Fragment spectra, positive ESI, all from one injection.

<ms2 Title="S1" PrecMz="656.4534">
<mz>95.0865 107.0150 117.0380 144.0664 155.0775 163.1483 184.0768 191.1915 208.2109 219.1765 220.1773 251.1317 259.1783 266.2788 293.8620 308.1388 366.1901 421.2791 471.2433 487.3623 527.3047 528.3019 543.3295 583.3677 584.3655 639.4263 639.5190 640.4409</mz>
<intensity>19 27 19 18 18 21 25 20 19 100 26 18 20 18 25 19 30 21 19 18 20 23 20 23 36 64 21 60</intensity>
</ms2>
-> Neutral losses: NH3 to 639.4263. Low-mass fragments fit 163.1483 C12H19+, 95.0865 C7H11+. Formula: undetermined. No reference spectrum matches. Retention time: 551 s.

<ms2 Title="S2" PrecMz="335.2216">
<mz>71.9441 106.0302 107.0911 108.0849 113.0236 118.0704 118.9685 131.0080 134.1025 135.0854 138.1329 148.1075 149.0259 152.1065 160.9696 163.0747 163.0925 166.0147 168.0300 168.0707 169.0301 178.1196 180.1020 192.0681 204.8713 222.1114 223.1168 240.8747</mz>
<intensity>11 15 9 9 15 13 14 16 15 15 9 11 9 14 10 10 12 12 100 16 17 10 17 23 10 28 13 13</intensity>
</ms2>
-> Low-mass fragments fit 148.1075 C5H14N3O2+, 113.0236 C5H5O3+. Formula: undetermined. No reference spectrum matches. Retention time: 522 s.

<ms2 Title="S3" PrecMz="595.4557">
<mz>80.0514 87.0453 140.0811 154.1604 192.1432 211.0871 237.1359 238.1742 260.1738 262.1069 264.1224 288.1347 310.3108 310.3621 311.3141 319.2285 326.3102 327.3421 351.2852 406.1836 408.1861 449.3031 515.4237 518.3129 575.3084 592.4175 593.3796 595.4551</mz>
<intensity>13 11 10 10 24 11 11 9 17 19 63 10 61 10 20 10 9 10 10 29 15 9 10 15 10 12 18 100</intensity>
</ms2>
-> Low-mass fragments fit 154.1604 C10H20N+, 87.0453 C4H7O2+. Formula: undetermined. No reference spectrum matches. Retention time: 627 s.

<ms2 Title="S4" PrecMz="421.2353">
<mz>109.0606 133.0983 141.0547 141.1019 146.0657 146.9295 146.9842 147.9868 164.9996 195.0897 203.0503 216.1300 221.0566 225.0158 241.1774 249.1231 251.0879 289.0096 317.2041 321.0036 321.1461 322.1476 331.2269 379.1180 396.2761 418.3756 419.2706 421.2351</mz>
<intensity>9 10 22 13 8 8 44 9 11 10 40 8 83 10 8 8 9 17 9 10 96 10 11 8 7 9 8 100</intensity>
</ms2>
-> Tentatively Tri(butoxyethyl)phosphate, CCCCOCCOP(=O)(OCCOCCCC)OCCOCCCC (C18H39O7P, [M+Na]+). Retention time: 424 s.

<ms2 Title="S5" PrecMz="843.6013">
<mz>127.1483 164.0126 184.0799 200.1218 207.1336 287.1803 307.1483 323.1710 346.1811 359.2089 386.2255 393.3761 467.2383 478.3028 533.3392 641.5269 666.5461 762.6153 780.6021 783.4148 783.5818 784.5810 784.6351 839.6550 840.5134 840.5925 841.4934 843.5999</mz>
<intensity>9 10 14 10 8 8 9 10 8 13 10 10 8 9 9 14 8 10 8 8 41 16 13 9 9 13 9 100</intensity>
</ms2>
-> Neutral losses: C2H4O2 to 783.5818. Low-mass fragments fit 127.1483 C9H19+. Formula: undetermined. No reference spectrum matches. Retention time: 684 s.

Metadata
Organism listed for the study: Homo sapiens
Mass spectrometer: maXis
Preparation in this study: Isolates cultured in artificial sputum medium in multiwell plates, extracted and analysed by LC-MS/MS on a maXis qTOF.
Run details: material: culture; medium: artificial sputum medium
Title: CF Strains ASM Media
